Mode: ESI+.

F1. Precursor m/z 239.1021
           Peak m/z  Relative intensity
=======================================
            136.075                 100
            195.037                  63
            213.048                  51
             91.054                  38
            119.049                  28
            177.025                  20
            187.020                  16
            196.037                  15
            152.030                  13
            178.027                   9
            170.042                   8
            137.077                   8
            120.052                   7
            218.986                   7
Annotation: C11H15N2O4+; most likely C11H14N2O4 as [M+H]+. No structure assigned. Much of the strong signal is not assigned to this ion. Elutes at 83 s.

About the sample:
Listed for the study as a whole: Ulva, Gracilaria, Asparagopsis, Halymenia
MS platform: maXis
Preparation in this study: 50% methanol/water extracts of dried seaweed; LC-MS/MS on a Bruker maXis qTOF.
Run details: extract: 50% methanol/water; material: seaweed thallus
Dataset: Macroalgae samples from Kona, HI
Tags: seaweed, macroalgae
